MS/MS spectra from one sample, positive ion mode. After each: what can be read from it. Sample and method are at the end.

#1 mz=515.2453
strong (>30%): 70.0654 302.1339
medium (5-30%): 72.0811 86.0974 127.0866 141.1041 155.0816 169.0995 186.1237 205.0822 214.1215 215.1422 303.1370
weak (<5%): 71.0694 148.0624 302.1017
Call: C21H35N6O9+; most likely C21H34N6O9 as [M+H]+. No structure assigned. A better scan would help confirm this. Confidence 0.88. Retention 48 s.
Ranked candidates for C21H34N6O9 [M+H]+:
CC(C)C(NC(=O)C(N)CC(N)=O)C(=O)N1CCCC1C(=O)NCC(=O)NC(CCC(=O)O)C(=O)O (in silico) 0.17
something else 0.83
Peak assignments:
70.0654 = C4H8N+
72.0811 = C4H10N+
86.0974 = C5H12N+
127.0866 = C6H11N2O+
148.0624 = C6H6N5+
155.0816 = C7H11N2O2+
186.1237 = C8H16N3O2+
215.1422 = C15H19O+
302.1339 = C12H20N3O6+

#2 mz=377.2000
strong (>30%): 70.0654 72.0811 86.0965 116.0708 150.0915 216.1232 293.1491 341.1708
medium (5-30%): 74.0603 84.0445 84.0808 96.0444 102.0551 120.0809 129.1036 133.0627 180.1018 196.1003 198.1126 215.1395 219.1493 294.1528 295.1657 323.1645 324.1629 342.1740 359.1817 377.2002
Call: Fragments with one fitting formula: 120.0809 C8H10N+, 116.0708 C5H10NO2+, 102.0551 C4H8NO2+, 86.0965 C5H12N+, 84.0808 C5H10N+, 84.0445 C4H6NO+, 74.0603 C3H8NO+, 72.0811 C4H10N+, 70.0654 C4H8N+. Often a marker: 120.0809 (phenylalanine immonium), 86.0965 (leucine or isoleucine immonium), 84.0808 (lysine or pipecolate immonium); isomers are possible. Retention 49 s.

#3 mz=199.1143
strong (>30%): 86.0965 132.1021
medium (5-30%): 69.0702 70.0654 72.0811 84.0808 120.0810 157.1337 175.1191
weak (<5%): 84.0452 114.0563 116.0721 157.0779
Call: Fragments with one fitting formula: 69.0702 C5H9+. Retention 67 s.

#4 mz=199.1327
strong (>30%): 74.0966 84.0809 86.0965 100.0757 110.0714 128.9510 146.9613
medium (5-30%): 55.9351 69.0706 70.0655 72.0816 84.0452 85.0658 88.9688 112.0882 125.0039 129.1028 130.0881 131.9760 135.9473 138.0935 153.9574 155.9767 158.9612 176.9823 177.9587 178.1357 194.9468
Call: Fragments with one fitting formula: 129.1028 C6H13N2O+, 85.0658 C5H9O+, 74.0966 C4H12N+, 69.0706 C5H9+. Retention 78 s.

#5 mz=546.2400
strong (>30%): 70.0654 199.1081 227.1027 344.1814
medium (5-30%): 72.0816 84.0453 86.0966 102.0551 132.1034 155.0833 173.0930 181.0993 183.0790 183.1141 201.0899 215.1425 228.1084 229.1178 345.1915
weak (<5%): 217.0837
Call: Fragments with one fitting formula: 102.0551 C4H8NO2+, 86.0966 C5H12N+, 84.0453 C4H6NO+, 72.0816 C4H10N+, 70.0654 C4H8N+. Often a marker: 86.0966 (leucine or isoleucine immonium), 70.0654 (proline immonium); isomers are possible. Retention 82 s.

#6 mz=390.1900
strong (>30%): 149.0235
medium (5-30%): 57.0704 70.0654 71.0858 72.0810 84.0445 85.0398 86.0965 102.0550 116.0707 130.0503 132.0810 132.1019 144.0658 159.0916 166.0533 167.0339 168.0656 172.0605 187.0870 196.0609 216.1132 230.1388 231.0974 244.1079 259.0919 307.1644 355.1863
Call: Fragments with one fitting formula: 159.0916 C10H11N2+, 144.0658 C6H10NO3+, 132.0810 C9H10N+, 130.0503 C5H8NO3+, 116.0707 C5H10NO2+, 102.0550 C4H8NO2+, 86.0965 C5H12N+, 85.0398 C3H5N2O+, 84.0445 C4H6NO+, 72.0810 C4H10N+, 71.0858 C5H11+, 70.0654 C4H8N+, 57.0704 C4H9+. Often a marker: 86.0965 (leucine or isoleucine immonium); isomers are possible. Retention 97 s.

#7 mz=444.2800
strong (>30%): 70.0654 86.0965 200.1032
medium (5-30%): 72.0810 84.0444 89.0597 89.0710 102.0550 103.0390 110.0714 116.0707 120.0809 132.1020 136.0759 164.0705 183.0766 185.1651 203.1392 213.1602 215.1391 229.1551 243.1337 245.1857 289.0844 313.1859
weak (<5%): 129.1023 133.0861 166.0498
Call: C20H38N5O6+; most likely C20H37N5O6 as [M+H]+. No structure assigned. Confidence 0.75. Retention 132 s.
Peak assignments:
70.0654 = C4H8N+
72.0810 = C4H10N+
84.0444 = C4H6NO+
86.0965 = C5H12N+
89.0597 = C4H9O2+
89.0710 = C3H9N2O+
102.0550 = C4H8NO2+
103.0390 = C4H7O3+
110.0714 = C5H8N3+
116.0707 = C5H10NO2+
120.0809 = C8H10N+
129.1023 = C6H13N2O+
132.1020 = C6H14NO2+
133.0861 = C6H13O3+
136.0759 = C8H10NO+
164.0705 = C9H10NO2+
166.0498 = C8H8NO3+
183.0766 = C8H11N2O3+
185.1651 = C10H21N2O+
200.1032 = C8H14N3O3+
203.1392 = C9H19N2O3+
213.1602 = C11H21N2O2+
215.1391 = C10H19N2O3+
229.1551 = C11H21N2O3+
243.1337 = C11H19N2O4+
245.1857 = C12H25N2O3+ (loss of C8H13N3O3)
313.1859 = C14H25N4O4+ (loss of C6H13NO2)

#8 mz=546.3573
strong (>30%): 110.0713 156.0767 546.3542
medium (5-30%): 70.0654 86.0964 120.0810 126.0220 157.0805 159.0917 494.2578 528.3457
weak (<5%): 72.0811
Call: Tentatively CC(CCC(=O)O)C1CCC2C3C(O)CC4CC(NC(Cc5cnc[nH]5)C(=O)O)CCC4(C)C3CC(O)C12C (C30H47N3O6, [M+H]+). Confidence 0.56. Retention 183 s.
Ranked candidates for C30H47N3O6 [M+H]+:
CC(CCC(=O)O)C1CCC2C3C(O)CC4CC(NC(Cc5cnc[nH]5)C(=O)O)CCC4(C)C3CC(O)C12C 0.56
something else 0.44
Peak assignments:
70.0654 = C4H8N+
72.0811 = C4H10N+
86.0964 = C5H12N+
110.0713 = C5H8N3+
120.0810 = C8H10N+
156.0767 = C6H10N3O2+
159.0917 = C10H11N2+
528.3457 = C30H46N3O5+ (loss of H2O)
546.3542 = C30H48N3O6+ precursor

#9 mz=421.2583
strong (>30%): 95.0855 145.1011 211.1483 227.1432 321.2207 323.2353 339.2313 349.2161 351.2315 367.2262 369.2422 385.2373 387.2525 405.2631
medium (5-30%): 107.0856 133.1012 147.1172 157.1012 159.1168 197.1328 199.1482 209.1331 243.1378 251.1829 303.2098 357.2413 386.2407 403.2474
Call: The ion is C24H37O6+. Confidence 1.00. Retention 204 s.
Peak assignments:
95.0855 = C7H11+
107.0856 = C8H11+
133.1012 = C10H13+
145.1011 = C11H13+
147.1172 = C11H15+
157.1012 = C12H13+
159.1168 = C12H15+
197.1328 = C15H17+
199.1482 = C15H19+
209.1331 = C16H17+
211.1483 = C16H19+
227.1432 = C16H19O+ (loss of C8H18O5)
243.1378 = C16H19O2+ (loss of C8H18O4)
303.2098 = C23H27+ (loss of CH10O6)
321.2207 = C23H29O+ (loss of CH8O5)
323.2353 = C23H31O+ (loss of CH6O5)
339.2313 = C23H31O2+ (loss of CH6O4)
349.2161 = C24H29O2+ (loss of H8O4)
357.2413 = C23H33O3+ (loss of CH2O2 + H2O)
367.2262 = C24H31O3+ (loss of 3 H2O)
385.2373 = C24H33O4+ (loss of 2 H2O)
403.2474 = C24H35O5+ (loss of H2O)

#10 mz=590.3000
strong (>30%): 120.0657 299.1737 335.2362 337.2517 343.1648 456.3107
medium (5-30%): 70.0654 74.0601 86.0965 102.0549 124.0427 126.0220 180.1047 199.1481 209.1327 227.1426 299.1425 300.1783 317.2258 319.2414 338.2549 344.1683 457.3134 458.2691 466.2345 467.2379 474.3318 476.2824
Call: C28H48NO10S+; most likely C28H47NO10S as [M+H]+. No structure assigned. Confidence 0.90. Retention 210 s.
Ranked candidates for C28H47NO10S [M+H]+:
CC(O)C(NC(=O)CCC(C)C1CCC2C3C(O)CC4CC(OS(=O)(=O)O)CCC4(C)C3CC(O)C12C)C(=O)O (in silico) 0.06
CC(CCC(=O)NC(C(=O)O)C(C)OS(=O)(=O)O)C1CCC2C3C(O)CC4CC(O)CCC4(C)C3CC(O)C12C (in silico) 0.05
something else 0.89
Peak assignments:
70.0654 = C4H8N+
74.0601 = C3H8NO+
86.0965 = C5H12N+
102.0549 = C4H8NO2+
120.0657 = C4H10NO3+
124.0427 = C3H10NO2S+
126.0220 = C2H8NO3S+
180.1047 = C7H18NO2S+
199.1481 = C15H19+
209.1327 = C16H17+
227.1426 = C16H19O+
299.1425 = C22H19O+
299.1737 = C15H25NO5+•
317.2258 = C24H29+
319.2414 = C24H31+
456.3107 = C25H44O7+•

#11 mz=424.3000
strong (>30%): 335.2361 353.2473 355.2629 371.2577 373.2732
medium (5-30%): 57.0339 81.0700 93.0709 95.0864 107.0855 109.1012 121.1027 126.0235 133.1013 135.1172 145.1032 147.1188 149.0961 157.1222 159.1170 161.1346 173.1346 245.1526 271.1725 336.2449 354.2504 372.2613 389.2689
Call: Fragments with one fitting formula: 159.1170 C12H15+, 135.1172 C10H15+, 133.1013 C10H13+, 109.1012 C8H13+, 107.0855 C8H11+, 95.0864 C7H11+, 93.0709 C7H9+, 81.0700 C6H9+, 57.0339 C3H5O+. Retention 274 s.

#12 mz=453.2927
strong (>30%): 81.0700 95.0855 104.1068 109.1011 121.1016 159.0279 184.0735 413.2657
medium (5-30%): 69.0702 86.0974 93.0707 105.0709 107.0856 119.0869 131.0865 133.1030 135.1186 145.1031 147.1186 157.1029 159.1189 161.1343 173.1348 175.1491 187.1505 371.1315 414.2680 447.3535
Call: Fragments with one fitting formula: 131.0865 C10H11+, 121.1016 C9H13+, 109.1011 C8H13+, 107.0856 C8H11+, 105.0709 C8H9+, 104.1068 C5H14NO+, 95.0855 C7H11+, 93.0707 C7H9+, 86.0974 C5H12N+, 81.0700 C6H9+, 69.0702 C5H9+. Often a marker: 104.1068 (choline); isomers are possible. Retention 278 s.

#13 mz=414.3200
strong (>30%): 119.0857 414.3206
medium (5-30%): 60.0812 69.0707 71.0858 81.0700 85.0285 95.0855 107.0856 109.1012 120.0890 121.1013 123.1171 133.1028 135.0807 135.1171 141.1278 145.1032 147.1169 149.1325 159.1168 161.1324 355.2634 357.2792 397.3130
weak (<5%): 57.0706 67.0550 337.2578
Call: Tentative composition C23H44NO5+. Confidence 0.73. Retention 283 s.
Peak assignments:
57.0706 = C4H9+
60.0812 = C3H10N+
67.0550 = C5H7+
69.0707 = C5H9+
71.0858 = C5H11+
81.0700 = C6H9+
85.0285 = C4H5O2+
95.0855 = C7H11+
107.0856 = C8H11+
109.1012 = C8H13+
119.0857 = C9H11+
121.1013 = C9H13+
123.1171 = C9H15+
135.0807 = C9H11O+
135.1171 = C10H15+
141.1278 = C9H17O+
147.1169 = C11H15+
149.1325 = C11H17+
159.1168 = C12H15+
161.1324 = C12H17+
414.3206 = C23H44NO5+ precursor

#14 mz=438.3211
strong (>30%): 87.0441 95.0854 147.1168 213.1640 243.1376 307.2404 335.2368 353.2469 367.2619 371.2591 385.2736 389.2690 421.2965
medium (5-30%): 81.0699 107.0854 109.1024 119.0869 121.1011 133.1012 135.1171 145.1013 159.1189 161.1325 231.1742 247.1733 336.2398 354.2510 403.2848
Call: [M+NH4]+ of C25H40O5; probably COC(=O)CCC(C)C1CCC2C3C(O)CC4CC(O)CCC4(C)C3CC(=O)C12C or a near isomer. Likely class: Steroids and steroid derivatives. Confidence 0.86. Retention 285 s.
Ranked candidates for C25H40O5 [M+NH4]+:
COC(=O)CCC(C)C1CCC2C3C(O)CC4CC(O)CCC4(C)C3CC(=O)C12C 0.45
COC(=O)CCC(C)C1CCC2C3CCC4CC(O)CCC4(C)C3C(O)C(=O)C12C 0.05
COC(=O)CCC(C)C1CCC2C3CCC4CC(O)CCC4(C)C3CC(=O)OC12C 0.05
something else 0.45
Peak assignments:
81.0699 = C6H9+
87.0441 = C4H7O2+
95.0854 = C7H11+
107.0854 = C8H11+
121.1011 = C9H13+
133.1012 = C10H13+
135.1171 = C10H15+
145.1013 = C11H13+
147.1168 = C11H15+
161.1325 = C12H17+
213.1640 = C16H21+
231.1742 = C16H23O+
307.2404 = C23H31+ (loss of C2H13NO5)
335.2368 = C24H31O+ (loss of CH13NO4)
353.2469 = C24H33O2+ (loss of CH11NO3)
367.2619 = C25H35O2+ (loss of H9NO3)
371.2591 = C24H35O3+ (loss of CH9NO2)
385.2736 = C25H37O3+ (loss of 2 H2O + NH3)
389.2690 = C24H37O4+ (loss of CH7NO)
403.2848 = C25H39O4+ (loss of H2O + NH3)
421.2965 = C25H41O5+ (loss of NH3)

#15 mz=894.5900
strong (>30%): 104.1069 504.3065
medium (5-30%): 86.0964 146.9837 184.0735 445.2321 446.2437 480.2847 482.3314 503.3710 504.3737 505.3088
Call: Fragments with one fitting formula: 104.1069 C5H14NO+, 86.0964 C5H12N+. Often a marker: 104.1069 (choline); isomers are possible. Retention 305 s.

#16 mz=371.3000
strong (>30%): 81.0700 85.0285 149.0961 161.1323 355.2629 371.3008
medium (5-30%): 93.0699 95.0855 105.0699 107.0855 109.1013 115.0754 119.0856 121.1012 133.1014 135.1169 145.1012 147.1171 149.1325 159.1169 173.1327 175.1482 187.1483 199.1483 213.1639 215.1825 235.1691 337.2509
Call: Fragments with one fitting formula: 161.1323 C12H17+, 159.1169 C12H15+, 149.1325 C11H17+, 147.1171 C11H15+, 145.1012 C11H13+, 135.1169 C10H15+, 133.1014 C10H13+, 121.1012 C9H13+, 119.0856 C9H11+, 109.1013 C8H13+, 107.0855 C8H11+, 105.0699 C8H9+, 95.0855 C7H11+, 93.0699 C7H9+, 85.0285 C4H5O2+, 81.0700 C6H9+. Retention 311 s.

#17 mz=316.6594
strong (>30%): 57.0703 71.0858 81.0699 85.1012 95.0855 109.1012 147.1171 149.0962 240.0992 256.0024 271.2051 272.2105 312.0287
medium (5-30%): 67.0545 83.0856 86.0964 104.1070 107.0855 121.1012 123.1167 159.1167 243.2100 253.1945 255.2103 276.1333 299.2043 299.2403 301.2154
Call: Fragments with one fitting formula: 109.1012 C8H13+, 107.0855 C8H11+, 104.1070 C5H14NO+, 95.0855 C7H11+, 86.0964 C5H12N+, 85.1012 C6H13+, 83.0856 C6H11+, 81.0699 C6H9+, 71.0858 C5H11+, 67.0545 C5H7+, 57.0703 C4H9+. Often a marker: 104.1070 (choline); isomers are possible. Retention 314 s.

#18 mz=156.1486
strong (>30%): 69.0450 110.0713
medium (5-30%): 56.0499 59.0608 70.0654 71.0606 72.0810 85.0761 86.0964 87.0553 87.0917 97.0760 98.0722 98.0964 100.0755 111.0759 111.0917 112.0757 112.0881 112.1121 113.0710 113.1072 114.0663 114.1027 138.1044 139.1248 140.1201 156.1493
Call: C8H18N3+; most likely C8H17N3 as [M+H]+. No structure assigned. Confidence 0.85. Retention 350 s.
Peak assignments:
56.0499 = C3H6N+ (loss of C5H12N2)
59.0608 = C2H7N2+ (loss of C6H11N)
69.0450 = C3H5N2+ (loss of C5H13N)
70.0654 = C4H8N+ (loss of C4H10N2)
71.0606 = C3H7N2+ (loss of C5H11N)
72.0810 = C4H10N+ (loss of C4H8N2)
85.0761 = C4H9N2+ (loss of C4H9N)
86.0964 = C5H12N+ (loss of C3H6N2)
87.0917 = C4H11N2+ (loss of C4H7N)
97.0760 = C5H9N2+ (loss of C3H9N)
98.0722 = C4H8N3+ (loss of C4H10)
98.0964 = C6H12N+ (loss of C2H6N2)
111.0917 = C6H11N2+ (loss of C2H7N)
112.1121 = C7H14N+ (loss of CH4N2)
113.1072 = C6H13N2+ (loss of C2H5N)
114.1027 = C5H12N3+ (loss of C3H6)
156.1493 = C8H18N3+ precursor

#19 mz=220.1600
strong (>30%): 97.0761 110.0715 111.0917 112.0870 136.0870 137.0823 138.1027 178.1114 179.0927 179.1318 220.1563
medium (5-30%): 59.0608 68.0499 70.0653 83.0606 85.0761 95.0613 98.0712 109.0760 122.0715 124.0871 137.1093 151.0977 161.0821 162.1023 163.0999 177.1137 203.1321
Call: Fragments with one fitting formula: 85.0761 C4H9N2+, 59.0608 C2H7N2+. Retention 360 s.

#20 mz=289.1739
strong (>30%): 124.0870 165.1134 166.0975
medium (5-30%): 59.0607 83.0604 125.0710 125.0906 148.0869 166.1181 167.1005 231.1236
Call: Fragments with one fitting formula: 83.0604 C4H7N2+, 59.0607 C2H7N2+. Retention 466 s.

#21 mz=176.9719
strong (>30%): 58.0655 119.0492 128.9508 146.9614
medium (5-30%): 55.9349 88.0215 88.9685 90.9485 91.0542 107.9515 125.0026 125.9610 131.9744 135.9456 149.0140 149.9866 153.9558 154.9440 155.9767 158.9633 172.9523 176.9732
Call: Likely inorganic or metal-containing ion. Confidence 0.80. Retention 540 s.

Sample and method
Sample origin: Mus musculus
Acquired on: Q Exactive
Health: healthy
Material: feces
Method: RPLC positive mode Q Exactive
Treatment: air (control)
Genotype: Ldlr knockout
Time: age 14 weeks
Medium: high-fat diet
Data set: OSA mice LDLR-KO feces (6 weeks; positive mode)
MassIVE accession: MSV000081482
